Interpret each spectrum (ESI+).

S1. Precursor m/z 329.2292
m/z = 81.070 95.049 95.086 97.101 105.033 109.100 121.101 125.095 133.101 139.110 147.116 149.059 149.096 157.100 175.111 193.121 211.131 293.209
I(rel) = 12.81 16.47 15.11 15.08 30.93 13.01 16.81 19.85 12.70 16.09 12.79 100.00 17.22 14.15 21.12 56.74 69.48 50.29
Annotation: Mass differences fit 2 H2O to 293.209. Fragments: 293.209 C18H29O3+, 211.131 C12H19O3+, 175.111 C12H15O+, 149.059 C9H9O2+, 125.095 C8H13O+, 105.033 C7H5O+. A weak lead: FA 18:2;O3, C18H32O5, [M+H]+. tR 5.0 min.

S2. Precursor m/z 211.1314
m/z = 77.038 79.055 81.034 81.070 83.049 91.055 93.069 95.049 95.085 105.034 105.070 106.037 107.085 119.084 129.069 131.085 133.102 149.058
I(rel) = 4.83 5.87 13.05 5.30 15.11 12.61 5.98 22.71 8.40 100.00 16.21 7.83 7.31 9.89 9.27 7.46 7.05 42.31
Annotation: C12H19O3+; most likely C12H18O3 as [M+H]+. No structure assigned. tR 5.0 min.

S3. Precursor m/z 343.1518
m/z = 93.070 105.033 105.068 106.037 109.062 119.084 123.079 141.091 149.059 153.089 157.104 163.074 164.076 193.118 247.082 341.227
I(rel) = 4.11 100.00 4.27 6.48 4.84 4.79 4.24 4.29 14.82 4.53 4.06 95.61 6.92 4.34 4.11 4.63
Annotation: C20H23O5+; most likely C20H22O5 as [M+H]+. No structure assigned. tR 5.0 min.
Possible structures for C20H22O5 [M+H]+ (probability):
Di(propylene glycol) dibenzoate, CC(COCC(C)OC(=O)c1ccccc1)OC(=O)c1ccccc1 (0.30)
2-(2-benzoyloxypropoxy)propyl benzoate, CC(COC(=O)c1ccccc1)OCC(C)OC(=O)c1ccccc1 (0.16)
3-(3-benzoyloxypropoxy)propyl benzoate, O=C(OCCCOCCCOC(=O)c1ccccc1)c1ccccc1 (0.12)
2-(1-benzoyloxypropan-2-yloxy)propyl benzoate, CC(COC(=O)c1ccccc1)OC(C)COC(=O)c1ccccc1 (0.08)
none of these (0.34)

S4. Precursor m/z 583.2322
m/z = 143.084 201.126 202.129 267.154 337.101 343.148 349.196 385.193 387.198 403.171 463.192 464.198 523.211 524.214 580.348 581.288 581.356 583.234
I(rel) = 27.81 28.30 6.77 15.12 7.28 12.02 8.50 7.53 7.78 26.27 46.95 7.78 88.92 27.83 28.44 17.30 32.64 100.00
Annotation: Mass differences fit C2H4O2 to 523.211, C6H12O6 to 403.171. Best ion formula, uncertain: C26H40NaO13+. tR 5.1 min.

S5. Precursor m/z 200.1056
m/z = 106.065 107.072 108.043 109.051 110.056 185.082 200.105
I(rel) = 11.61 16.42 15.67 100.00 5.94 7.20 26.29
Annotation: Tentatively 3-(4-methylanilino)phenol, Cc1ccc(Nc2cccc(O)c2)cc1 or a related isomer (C13H13NO, [M+H]+). Likely class: Benzene and substituted derivatives. tR 5.1 min.

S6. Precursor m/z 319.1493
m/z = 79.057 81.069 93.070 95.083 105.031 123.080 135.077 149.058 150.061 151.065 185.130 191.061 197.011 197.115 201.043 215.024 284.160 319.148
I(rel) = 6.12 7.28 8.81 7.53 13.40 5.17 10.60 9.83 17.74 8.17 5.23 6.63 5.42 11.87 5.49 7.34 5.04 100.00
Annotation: C16H24NaO5+; most likely C16H24O5 as [M+Na]+. No structure assigned. Likely class: Benzene and substituted derivatives. This scan alone may not settle the call. tR 5.1 min.
Possible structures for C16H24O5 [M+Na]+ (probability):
2-[2-(2-propoxyethoxy)ethoxy]ethyl benzoate, CCCOCCOCCOCCOC(=O)c1ccccc1 (in silico) (0.11)
2-[2-(2-propan-2-yloxyethoxy)ethoxy]ethyl benzoate, CC(C)OCCOCCOCCOC(=O)c1ccccc1 (0.10)
none of these (0.79)

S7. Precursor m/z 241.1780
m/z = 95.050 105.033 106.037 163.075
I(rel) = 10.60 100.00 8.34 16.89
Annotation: Formula candidates: C14H25O3+ (score 0.50, explains 70%). If C14H25O3+: main product ions: 105.033 C7H5O+, 95.050 C6H7O+. tR 5.1 min.

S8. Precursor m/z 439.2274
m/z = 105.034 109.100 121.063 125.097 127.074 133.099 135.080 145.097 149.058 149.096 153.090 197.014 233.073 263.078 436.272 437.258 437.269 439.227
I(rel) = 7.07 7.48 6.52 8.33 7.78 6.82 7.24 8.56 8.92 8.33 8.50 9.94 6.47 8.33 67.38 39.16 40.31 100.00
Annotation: Not annotated. tR 5.2 min.

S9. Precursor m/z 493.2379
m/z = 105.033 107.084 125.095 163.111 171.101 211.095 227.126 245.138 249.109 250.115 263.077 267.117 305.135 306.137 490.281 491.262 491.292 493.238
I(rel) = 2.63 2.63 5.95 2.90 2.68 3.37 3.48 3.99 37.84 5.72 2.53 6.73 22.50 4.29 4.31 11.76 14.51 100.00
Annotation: C24H38NaO9+; most likely C24H38O9 as [M+Na]+. No structure assigned. This scan alone may not settle the call. tR 5.2 min.

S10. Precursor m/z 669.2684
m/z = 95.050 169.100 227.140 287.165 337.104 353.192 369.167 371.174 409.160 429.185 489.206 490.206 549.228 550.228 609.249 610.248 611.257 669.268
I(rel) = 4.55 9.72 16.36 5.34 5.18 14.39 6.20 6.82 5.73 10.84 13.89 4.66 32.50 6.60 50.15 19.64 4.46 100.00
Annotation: Mass differences fit C2H4O2 to 609.249, C6H12O6 to 489.206. Assigned ions: 489.206 C24H34NaO9+, 429.185 C22H30NaO7+, 369.167 C20H26NaO5+, 287.165 C18H23O3+. Best ion formula, uncertain: C30H46NaO15+. tR 5.3 min.

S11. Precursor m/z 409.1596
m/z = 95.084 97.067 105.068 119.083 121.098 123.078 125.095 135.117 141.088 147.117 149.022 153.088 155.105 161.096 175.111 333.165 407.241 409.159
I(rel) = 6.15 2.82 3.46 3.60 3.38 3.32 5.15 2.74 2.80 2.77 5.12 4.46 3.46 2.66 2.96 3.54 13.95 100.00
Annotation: Best ion formula, uncertain: C22H26NaO6+. This scan alone may not settle the call. tR 5.4 min.
Possible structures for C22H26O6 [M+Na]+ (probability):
Cc1cccc(C2OC3COC(c4cccc(C)c4)OC3C(C(O)CO)O2)c1 (0.12)
none of these (0.88)

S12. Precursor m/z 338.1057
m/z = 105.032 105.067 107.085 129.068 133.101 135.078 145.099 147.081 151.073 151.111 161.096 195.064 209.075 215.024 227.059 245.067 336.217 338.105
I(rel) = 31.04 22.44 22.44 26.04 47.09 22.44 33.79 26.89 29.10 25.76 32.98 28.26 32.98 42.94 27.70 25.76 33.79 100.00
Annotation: [M+Na]+ of C18H18O5; best candidate, uncertain: Diethylene glycol dibenzoate, O=C(OCCOCCOC(=O)c1ccccc1)c1ccccc1. The selected precursor is its M+1 isotope peak. tR 5.4 min.

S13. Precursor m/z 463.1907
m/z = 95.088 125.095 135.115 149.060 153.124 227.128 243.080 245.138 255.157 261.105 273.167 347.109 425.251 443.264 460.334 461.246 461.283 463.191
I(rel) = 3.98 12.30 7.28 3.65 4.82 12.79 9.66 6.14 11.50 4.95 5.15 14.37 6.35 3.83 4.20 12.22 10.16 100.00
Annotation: Best ion formula, uncertain: C22H32NaO9+. This scan alone may not settle the call. tR 5.4 min.

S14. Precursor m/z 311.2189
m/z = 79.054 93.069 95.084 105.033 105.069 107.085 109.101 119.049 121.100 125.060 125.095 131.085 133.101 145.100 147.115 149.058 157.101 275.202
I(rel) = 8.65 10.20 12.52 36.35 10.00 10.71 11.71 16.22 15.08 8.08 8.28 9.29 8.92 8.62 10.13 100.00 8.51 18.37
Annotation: Composition C18H31O4+; not identified further. This scan alone may not settle the call. tR 5.5 min.

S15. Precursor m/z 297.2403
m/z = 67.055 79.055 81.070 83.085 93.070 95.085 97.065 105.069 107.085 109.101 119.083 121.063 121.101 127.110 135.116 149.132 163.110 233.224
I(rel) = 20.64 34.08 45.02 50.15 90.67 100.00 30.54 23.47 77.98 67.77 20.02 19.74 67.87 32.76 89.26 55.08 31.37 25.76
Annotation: Mass differences fit CH2O2 + H2O to 233.224. A weak lead: FA 18:2;O, C18H32O3, [M+H]+. tR 5.5 min.

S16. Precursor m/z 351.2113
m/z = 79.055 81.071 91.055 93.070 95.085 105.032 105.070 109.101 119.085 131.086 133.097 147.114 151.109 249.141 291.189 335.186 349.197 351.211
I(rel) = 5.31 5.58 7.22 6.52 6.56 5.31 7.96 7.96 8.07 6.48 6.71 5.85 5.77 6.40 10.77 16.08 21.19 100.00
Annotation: Mass differences fit C2H4O2 to 291.189. C20H31O5+; most likely C20H30O5 as [M+H]+. No structure assigned. This scan alone may not settle the call. tR 5.5 min.

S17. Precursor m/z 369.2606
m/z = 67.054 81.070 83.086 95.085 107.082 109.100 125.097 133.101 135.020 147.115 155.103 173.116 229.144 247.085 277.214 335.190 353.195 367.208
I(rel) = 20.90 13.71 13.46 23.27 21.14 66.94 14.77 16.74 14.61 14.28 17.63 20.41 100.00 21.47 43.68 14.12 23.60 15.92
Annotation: C21H37O5+; most likely C21H36O5 as [M+H]+. No structure assigned. tR 5.5 min.

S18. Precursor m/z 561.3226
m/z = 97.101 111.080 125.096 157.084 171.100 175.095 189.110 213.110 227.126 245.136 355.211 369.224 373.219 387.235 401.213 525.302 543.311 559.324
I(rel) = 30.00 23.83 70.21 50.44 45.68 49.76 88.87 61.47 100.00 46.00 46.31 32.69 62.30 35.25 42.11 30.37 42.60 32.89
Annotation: Mass differences fit H2O to 543.311, 2 H2O to 525.302. Best ion formula, uncertain: C28H49O11+. tR 5.5 min.

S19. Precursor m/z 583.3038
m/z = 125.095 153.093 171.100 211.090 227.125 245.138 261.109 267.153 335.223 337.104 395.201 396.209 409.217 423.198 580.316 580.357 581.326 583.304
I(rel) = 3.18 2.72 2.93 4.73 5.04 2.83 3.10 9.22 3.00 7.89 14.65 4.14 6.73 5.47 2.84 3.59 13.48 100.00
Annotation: C28H48NaO11+; most likely C28H48O11 as [M+Na]+. No structure assigned. tR 5.5 min.

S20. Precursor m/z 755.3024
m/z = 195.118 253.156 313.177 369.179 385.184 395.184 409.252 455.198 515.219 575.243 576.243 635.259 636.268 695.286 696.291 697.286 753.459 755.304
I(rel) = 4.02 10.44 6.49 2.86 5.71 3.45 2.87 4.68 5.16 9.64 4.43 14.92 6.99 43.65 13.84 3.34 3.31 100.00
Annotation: Mass differences fit C2H4O2 to 695.286, C6H12O6 to 575.243. Best ion formula, uncertain: C34H52NaO17+. tR 5.5 min.

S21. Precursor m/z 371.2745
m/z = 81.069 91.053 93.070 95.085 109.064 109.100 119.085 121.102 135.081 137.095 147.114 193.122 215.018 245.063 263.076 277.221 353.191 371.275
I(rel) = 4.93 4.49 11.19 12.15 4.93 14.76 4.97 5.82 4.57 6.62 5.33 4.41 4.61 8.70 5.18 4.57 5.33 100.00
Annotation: Best ion formula, uncertain: C21H39O5+. This scan alone may not settle the call. tR 5.6 min.

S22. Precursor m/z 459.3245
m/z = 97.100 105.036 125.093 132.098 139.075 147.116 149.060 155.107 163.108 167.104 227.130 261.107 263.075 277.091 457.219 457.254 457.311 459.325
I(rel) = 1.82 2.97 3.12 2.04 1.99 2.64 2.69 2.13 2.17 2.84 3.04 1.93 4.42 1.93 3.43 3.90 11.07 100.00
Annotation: By mass alone: 97.100 C7H13+. tR 5.6 min.

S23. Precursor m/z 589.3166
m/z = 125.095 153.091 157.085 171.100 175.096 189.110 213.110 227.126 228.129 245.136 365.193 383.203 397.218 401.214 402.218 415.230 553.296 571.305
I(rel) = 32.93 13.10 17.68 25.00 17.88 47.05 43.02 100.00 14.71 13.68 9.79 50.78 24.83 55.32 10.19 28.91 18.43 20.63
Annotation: Mass differences fit H2O to 571.305, 2 H2O to 553.296. Best ion formula, uncertain: C29H49O12+. tR 5.6 min.

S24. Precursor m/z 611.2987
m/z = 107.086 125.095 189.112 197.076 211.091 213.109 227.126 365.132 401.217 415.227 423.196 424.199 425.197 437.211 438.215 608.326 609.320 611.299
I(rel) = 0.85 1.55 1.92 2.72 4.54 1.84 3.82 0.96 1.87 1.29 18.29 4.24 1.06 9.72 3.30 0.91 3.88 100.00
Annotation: Best ion formula, uncertain: C29H48NaO12+. tR 5.6 min.

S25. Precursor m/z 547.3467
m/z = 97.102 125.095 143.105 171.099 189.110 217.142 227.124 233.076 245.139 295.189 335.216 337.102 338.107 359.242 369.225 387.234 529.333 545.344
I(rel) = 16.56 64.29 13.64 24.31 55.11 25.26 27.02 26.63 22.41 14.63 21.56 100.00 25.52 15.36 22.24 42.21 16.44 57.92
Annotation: Mass differences fit H2O to 529.333. C28H51O10+; most likely C28H50O10 as [M+H]+. No structure assigned. This scan alone may not settle the call. tR 5.6 min.

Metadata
Species: Homo sapiens
Instrument: maXis
Preparation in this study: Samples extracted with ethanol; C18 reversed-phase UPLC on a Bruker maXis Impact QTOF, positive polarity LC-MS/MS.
Method: C18 RP-UPLC maXis Impact positive mode
Material: oral cavity swab
Clinical group: healthy late preterm infant
Accession: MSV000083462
